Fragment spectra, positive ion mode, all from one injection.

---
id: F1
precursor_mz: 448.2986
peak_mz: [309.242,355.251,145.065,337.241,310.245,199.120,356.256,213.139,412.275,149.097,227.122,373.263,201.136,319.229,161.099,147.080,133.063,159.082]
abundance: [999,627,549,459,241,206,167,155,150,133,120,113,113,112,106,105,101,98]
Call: Losses from the precursor: 2 H2O to 412.275, C2H5NO2 to 373.263. Retention time: 245 s.

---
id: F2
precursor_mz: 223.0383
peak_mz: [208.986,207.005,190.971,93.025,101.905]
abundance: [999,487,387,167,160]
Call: Likely inorganic or metal-containing ion. Retention time: 246 s.

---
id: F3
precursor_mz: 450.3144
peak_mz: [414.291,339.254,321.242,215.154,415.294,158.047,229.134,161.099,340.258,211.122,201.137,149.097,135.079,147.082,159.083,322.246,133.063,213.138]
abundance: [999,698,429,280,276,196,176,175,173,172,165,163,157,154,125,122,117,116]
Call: Losses from the precursor: 2 H2O to 414.291. Fragments with one fitting formula: 149.097 C10H13O+. Retention time: 255 s.

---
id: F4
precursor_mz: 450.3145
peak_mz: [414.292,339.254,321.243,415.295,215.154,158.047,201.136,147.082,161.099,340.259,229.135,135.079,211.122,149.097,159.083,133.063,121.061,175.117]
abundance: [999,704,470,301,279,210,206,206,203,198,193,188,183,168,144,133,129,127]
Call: Losses from the precursor: 2 H2O to 414.292. Fragments with one fitting formula: 149.097 C10H13O+. Retention time: 257 s.

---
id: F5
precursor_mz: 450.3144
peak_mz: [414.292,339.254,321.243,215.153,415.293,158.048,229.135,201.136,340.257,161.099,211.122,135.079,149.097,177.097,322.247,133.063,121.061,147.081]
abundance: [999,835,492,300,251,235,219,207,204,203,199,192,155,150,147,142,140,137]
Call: Losses from the precursor: 2 H2O to 414.292. Fragments with one fitting formula: 149.097 C10H13O+. Retention time: 259 s.

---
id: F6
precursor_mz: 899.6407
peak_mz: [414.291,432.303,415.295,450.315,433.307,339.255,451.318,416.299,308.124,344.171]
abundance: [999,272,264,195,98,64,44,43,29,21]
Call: Tentative composition C52H87N2O10+. This ion alone may not settle the call. Retention time: 260 s.
Peak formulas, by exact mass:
450.315 = C33H40N+

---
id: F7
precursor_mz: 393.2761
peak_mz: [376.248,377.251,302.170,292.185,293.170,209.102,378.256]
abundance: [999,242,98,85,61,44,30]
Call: Formula candidates: C22H37N2O4+ 0.83. Losses from the precursor: NH3 to 376.248. Retention time: 265 s.

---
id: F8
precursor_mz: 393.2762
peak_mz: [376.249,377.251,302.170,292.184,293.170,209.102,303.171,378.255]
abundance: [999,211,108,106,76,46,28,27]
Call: Formula candidates: C20H38N2NaO4+ 0.90. If right, neutral C20H38N2O4, [M+Na]+. Under C20H38N2NaO4+: fragments: 376.249 C20H35NNaO4+, 293.170 C15H26NaO4+. Losses from the precursor: NH3 to 376.249. Retention time: 271 s.

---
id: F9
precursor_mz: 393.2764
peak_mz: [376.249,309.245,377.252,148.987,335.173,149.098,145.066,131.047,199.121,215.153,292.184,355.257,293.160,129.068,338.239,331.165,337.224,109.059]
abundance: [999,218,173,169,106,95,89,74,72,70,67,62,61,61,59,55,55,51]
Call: Formula candidates: C22H37N2O4+ 0.73. If right, neutral C22H36N2O4, [M+H]+. Under C22H37N2O4+: fragment formulas: 376.249 C22H34NO4+, 355.257 C19H35N2O4+, 215.153 C14H19N2+, 145.066 C10H9O+. Losses from the precursor: NH3 to 376.249. Retention time: 274 s.

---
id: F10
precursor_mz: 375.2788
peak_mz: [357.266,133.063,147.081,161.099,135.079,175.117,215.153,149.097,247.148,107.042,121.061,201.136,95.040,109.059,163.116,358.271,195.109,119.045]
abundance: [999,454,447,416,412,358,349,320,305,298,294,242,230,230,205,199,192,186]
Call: Losses from the precursor: H2O to 357.266. Fragments with one fitting formula: 149.097 C10H13O+. Retention time: 281 s.

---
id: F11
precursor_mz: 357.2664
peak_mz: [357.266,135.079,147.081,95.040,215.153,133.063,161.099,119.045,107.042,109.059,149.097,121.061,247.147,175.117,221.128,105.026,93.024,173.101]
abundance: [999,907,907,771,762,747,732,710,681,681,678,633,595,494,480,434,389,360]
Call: Fragments with one fitting formula: 149.097 C10H13O+. Retention time: 282 s.

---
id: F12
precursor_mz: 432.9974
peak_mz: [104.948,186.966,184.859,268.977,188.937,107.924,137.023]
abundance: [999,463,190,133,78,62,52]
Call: Likely inorganic or metal-containing ion. Retention time: 354 s.

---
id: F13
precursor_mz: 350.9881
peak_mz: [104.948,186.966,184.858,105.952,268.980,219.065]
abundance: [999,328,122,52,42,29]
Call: Likely inorganic or metal-containing ion. Retention time: 356 s.

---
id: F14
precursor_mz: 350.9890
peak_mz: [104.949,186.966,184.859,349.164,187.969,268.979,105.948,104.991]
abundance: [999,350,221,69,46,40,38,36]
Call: Likely inorganic or metal-containing ion. Retention time: 368 s.

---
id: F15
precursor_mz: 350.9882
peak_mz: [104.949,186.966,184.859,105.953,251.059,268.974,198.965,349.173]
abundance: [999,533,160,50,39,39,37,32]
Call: Likely inorganic or metal-containing ion. Retention time: 370 s.

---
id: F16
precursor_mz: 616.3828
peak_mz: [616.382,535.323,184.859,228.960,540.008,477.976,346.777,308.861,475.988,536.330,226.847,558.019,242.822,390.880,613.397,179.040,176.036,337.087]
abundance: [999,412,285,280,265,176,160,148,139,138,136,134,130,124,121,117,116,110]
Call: Tentative composition C33H55NNaO8+. Retention time: 386 s.

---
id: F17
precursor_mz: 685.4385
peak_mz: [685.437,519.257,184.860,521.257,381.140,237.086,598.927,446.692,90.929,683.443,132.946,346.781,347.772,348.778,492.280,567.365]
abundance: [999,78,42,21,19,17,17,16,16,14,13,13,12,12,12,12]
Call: The ion is C42H63NaO4P+. This ion alone may not settle the call. Retention time: 399 s.

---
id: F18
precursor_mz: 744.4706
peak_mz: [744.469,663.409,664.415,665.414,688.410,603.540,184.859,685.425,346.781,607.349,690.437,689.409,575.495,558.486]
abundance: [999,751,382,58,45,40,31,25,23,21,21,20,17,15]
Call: Formula candidates: C42H66NO10+ 0.18. Retention time: 404 s.

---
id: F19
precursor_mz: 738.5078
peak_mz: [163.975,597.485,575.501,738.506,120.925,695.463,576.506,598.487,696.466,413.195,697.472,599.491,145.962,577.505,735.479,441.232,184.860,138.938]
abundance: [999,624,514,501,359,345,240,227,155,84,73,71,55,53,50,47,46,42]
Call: Probably PE 34:2, C39H74NO8P, as [M+Na]+. This ion alone may not settle the call. Retention time: 420 s.
Peak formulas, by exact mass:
738.506 = precursor
695.463 = C37H69NaO8P+ (loss of C2H5N)
597.485 = C37H66NaO4+
163.975 = C3H3NO5P+
145.962 = CH2NNaO4P+

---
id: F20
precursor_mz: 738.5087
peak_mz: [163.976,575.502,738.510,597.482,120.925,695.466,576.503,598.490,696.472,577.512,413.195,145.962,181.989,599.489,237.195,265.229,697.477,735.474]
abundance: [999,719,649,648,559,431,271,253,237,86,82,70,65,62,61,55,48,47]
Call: Probably PE 34:2, C39H74NO8P, as [M+Na]+. This ion alone may not settle the call. Retention time: 423 s.
Peak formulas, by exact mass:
738.510 = precursor
695.466 = C37H69NaO8P+ (loss of C2H5N)
598.490 = C33H70NNaO4P+
597.482 = C37H66NaO4+
163.976 = C3H3NO5P+
145.962 = CH2NNaO4P+

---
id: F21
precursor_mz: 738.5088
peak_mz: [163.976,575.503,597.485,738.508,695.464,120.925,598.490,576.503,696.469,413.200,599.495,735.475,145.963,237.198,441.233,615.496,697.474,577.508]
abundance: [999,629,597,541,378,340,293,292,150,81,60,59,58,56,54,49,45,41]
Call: Probably PE 34:2, C39H74NO8P, as [M+Na]+. This ion alone may not settle the call. Retention time: 425 s.
Peak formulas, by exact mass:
738.508 = precursor
695.464 = C37H69NaO8P+ (loss of C2H5N)
615.496 = C37H68NaO5+
597.485 = C37H66NaO4+
163.976 = C3H3NO5P+
145.963 = C3HNO4P+

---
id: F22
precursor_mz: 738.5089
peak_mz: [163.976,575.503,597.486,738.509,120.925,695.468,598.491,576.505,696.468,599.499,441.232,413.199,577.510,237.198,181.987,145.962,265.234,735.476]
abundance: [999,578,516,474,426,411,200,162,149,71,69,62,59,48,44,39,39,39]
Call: A weak lead: PE 34:2, C39H74NO8P, [M+Na]+. This ion alone may not settle the call. Retention time: 427 s.
Peak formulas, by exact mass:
738.509 = precursor
599.499 = C37H68NaO4+
163.976 = C3H3NO5P+

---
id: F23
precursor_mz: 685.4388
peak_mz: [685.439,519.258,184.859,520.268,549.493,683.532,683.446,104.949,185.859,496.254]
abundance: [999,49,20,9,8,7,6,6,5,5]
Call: Tentative composition C42H63NaO4P+. This ion alone may not settle the call. Retention time: 428 s.

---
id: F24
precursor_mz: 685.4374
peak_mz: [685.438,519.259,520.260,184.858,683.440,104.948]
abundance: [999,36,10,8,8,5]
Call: [M+Na]+ of C42H63O4P; best candidate, uncertain: Tris(2,4-di-tert-butylphenyl)phosphate, CC(C)(C)c1ccc(OP(=O)(Oc2ccc(C(C)(C)C)cc2C(C)(C)C)Oc2ccc(C(C)(C)C)cc2C(C)(C)C)c(C(C)(C)C)c1. This ion alone may not settle the call. Retention time: 430 s.
Peak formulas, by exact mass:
685.438 = precursor
519.259 = C30H41NaO4P+

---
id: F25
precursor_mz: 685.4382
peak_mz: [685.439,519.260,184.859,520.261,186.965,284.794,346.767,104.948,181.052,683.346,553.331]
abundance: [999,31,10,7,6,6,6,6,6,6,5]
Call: Tentative composition C42H63NaO4P+. This ion alone may not settle the call. Retention time: 432 s.

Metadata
Organism: Pseudomonas fluorescens
MS platform: impact HD
This injection: medium: DSMZ medium 514; strain: DSM 106121; setting: growth temperature 28 C; extract: methanol
Data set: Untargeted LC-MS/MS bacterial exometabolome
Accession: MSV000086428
